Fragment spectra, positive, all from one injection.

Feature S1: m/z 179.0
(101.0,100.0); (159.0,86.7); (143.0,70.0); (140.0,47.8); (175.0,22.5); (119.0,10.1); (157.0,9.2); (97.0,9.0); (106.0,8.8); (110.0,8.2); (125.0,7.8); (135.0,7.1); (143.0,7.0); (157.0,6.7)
Composition C4H12NaO2S2+; not identified further. Another ion of the same compound would help confirm this. It comes off at 34 s.

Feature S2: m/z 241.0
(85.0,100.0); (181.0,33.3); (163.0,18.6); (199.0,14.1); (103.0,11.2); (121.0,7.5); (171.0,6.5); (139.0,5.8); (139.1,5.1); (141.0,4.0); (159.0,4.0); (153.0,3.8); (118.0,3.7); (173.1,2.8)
Reads as inorganic or metal-containing ion. It comes off at 37 s.

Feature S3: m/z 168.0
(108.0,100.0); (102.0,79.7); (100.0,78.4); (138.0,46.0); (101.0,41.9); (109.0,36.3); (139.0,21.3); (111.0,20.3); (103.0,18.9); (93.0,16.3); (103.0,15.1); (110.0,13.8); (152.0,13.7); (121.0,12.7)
Likely magnesium adduct ion: MgC5H8N2OS+. It comes off at 40 s.

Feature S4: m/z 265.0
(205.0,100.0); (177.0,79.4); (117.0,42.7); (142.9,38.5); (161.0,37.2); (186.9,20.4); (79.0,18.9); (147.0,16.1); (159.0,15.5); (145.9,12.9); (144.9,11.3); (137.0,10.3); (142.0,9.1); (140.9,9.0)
Reads as inorganic or metal-containing ion. It comes off at 42 s.

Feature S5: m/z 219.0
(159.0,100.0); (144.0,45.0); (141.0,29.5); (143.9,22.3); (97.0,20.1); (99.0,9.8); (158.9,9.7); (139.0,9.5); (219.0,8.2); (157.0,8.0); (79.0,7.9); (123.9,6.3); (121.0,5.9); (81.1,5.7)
Reads as inorganic or metal-containing ion. A better scan would help confirm this. It comes off at 44 s.

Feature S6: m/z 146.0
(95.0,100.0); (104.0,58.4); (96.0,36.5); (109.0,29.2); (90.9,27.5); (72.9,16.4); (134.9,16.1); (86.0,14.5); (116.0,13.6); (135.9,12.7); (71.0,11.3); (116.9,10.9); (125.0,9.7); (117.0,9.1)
Reads as inorganic or metal-containing ion. A better scan would help confirm this. It comes off at 61 s.

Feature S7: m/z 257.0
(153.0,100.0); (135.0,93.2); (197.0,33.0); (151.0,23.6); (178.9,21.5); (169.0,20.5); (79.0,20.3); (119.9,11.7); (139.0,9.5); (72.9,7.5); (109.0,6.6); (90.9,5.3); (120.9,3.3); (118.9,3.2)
Reads as inorganic or metal-containing ion. It comes off at 66 s.

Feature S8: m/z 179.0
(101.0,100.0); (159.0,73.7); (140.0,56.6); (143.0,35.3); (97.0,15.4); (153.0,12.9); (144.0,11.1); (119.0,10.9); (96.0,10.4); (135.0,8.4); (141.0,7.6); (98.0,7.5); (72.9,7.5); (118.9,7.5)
Ion formula probably C4H12NaO2S2+. A better scan would help confirm this. It comes off at 67 s.

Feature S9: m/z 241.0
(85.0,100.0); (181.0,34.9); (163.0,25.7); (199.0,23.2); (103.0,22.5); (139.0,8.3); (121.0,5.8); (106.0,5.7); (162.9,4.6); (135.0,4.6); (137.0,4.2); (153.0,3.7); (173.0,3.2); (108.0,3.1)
Reads as inorganic or metal-containing ion. It comes off at 81 s.

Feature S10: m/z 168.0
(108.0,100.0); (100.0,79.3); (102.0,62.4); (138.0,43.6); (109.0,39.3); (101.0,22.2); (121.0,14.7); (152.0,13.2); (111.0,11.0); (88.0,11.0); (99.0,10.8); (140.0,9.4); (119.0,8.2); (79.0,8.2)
Likely magnesium adduct ion: MgC5H8N2OS+. It comes off at 90 s.

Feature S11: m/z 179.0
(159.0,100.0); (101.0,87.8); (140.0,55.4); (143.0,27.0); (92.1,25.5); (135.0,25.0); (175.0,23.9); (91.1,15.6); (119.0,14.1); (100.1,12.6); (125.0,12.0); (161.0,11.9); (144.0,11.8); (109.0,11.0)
Ion formula probably C4H12NaO2S2+. A better scan would help confirm this. It comes off at 96 s.

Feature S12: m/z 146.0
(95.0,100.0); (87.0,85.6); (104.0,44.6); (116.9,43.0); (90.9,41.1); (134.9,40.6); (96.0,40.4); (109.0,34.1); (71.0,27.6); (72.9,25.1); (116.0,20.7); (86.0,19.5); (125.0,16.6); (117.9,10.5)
Reads as inorganic or metal-containing ion. A better scan would help confirm this. It comes off at 107 s.

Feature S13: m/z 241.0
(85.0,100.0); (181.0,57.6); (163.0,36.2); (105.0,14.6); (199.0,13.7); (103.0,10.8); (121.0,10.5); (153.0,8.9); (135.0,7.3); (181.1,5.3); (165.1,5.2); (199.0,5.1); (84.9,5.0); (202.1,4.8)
Reads as inorganic or metal-containing ion. It comes off at 111 s.

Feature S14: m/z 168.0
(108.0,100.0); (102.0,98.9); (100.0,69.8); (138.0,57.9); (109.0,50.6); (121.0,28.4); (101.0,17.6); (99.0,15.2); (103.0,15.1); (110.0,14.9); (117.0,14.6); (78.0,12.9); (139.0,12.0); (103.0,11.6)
Likely magnesium adduct ion: MgC5H8N2OS+. It comes off at 124 s.

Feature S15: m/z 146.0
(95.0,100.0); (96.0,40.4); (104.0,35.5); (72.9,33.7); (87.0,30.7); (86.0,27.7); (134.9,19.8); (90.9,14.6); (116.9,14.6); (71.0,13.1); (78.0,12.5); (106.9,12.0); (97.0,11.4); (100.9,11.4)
Reads as inorganic or metal-containing ion. A better scan would help confirm this. It comes off at 138 s.

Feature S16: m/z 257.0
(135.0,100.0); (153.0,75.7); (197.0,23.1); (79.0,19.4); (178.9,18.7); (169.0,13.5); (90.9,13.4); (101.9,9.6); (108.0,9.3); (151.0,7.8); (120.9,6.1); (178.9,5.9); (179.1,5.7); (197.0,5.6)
Reads as inorganic or metal-containing ion. It comes off at 142 s.

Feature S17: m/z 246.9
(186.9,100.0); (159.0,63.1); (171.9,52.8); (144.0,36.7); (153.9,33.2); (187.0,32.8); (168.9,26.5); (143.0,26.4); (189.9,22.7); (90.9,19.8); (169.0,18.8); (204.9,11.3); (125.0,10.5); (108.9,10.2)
Reads as inorganic or metal-containing ion. A better scan would help confirm this. It comes off at 151 s.

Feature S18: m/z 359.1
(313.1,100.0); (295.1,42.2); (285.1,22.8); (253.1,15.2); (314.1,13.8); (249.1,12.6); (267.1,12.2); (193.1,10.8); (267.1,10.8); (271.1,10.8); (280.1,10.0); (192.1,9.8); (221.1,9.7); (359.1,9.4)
Likely C=CC1(C)C=C2C(=O)C(=O)C3C(C)(C(=O)O)CCC4CC43C2(O)C(=O)C1 (C20H22O6, [M+H]+). It comes off at 164 s.
Chance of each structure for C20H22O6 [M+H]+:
  C=CC1(C)C=C2C(=O)C(=O)C3C(C)(C(=O)O)CCC4CC43C2(O)C(=O)C1, p=0.89
  none of these, p=0.11

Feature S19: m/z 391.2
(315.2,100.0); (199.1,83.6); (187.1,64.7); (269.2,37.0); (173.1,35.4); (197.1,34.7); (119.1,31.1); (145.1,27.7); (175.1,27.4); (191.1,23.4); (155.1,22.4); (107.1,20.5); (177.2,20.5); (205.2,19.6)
Ion formula probably C22H31O6+. It comes off at 169 s.

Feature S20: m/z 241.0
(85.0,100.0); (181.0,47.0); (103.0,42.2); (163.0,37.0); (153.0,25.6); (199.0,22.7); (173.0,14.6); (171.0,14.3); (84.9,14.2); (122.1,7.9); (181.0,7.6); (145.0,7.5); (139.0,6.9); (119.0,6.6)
Reads as inorganic or metal-containing ion. It comes off at 173 s.

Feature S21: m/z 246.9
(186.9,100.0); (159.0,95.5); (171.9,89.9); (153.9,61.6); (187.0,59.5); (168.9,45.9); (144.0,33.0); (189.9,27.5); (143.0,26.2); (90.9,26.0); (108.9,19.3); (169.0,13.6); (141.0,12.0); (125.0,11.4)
Reads as inorganic or metal-containing ion. A better scan would help confirm this. It comes off at 175 s.

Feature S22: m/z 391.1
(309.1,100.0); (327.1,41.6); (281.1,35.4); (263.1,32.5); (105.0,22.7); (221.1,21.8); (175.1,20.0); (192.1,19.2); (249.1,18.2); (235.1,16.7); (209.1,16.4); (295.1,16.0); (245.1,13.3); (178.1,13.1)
Ion formula probably C20H23O8+. It comes off at 176 s.

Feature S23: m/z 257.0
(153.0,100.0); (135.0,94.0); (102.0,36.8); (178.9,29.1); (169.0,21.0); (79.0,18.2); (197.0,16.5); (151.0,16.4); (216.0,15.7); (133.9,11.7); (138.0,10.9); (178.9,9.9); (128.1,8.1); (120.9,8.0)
Reads as inorganic or metal-containing ion. A better scan would help confirm this. It comes off at 177 s.

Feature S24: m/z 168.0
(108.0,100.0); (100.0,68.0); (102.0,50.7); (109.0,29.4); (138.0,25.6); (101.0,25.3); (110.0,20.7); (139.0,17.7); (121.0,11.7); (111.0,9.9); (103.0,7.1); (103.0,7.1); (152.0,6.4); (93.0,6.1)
Likely magnesium adduct ion: MgC5H8N2OS+. It comes off at 178 s.

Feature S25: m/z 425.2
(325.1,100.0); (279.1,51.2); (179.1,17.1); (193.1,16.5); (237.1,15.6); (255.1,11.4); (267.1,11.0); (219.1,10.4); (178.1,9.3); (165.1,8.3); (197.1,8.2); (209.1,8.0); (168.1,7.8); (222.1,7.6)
Ion formula probably C25H29O6+. It comes off at 186 s.

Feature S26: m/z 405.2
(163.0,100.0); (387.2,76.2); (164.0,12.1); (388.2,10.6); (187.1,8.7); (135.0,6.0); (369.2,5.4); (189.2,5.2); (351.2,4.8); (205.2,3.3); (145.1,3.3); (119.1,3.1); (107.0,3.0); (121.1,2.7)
[M+H]+ of C23H32O6; a weak lead is Mer-NF-5003-B, CC1CCC2C(C)(C)C(O)C(O)CC2(C)C12Cc1c(O)cc(CO)c(C=O)c1O2 or something close to it. It comes off at 197 s.
Chance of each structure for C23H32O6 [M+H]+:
  Mer-NF-5003-B, CC1CCC2C(C)(C)C(O)C(O)CC2(C)C12Cc1c(O)cc(CO)c(C=O)c1O2, p=0.20
  none of these, p=0.80

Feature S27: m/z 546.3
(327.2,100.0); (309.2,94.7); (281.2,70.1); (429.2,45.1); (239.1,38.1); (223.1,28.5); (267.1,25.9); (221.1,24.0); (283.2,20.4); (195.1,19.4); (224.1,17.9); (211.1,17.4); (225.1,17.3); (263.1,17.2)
[M+NH4]+ of C30H40O8; a weak lead is CC(=O)OC1CC(O)C2(C)C(CC(OC(C)=O)C3(C)C2CCC2(C)C(c4ccoc4)C(=O)C4OC423)C1(C)C or something close to it. A better scan would help confirm this. It comes off at 230 s.

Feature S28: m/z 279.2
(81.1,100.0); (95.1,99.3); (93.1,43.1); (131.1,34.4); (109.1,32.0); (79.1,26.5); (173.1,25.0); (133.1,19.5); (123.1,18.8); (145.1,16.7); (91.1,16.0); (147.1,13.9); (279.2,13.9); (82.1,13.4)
Probably FA 18:3, C18H30O2, as [M+H]+. It comes off at 234 s.

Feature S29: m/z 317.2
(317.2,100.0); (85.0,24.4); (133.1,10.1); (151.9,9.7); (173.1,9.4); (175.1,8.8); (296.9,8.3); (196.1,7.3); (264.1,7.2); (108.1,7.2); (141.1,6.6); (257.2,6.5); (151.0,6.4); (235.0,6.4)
Ion formula probably C20H29O3+. A better scan would help confirm this. It comes off at 241 s.

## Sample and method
Acquired on: Maxis II HD Bruker q-TOF
Run type: standard
Dataset: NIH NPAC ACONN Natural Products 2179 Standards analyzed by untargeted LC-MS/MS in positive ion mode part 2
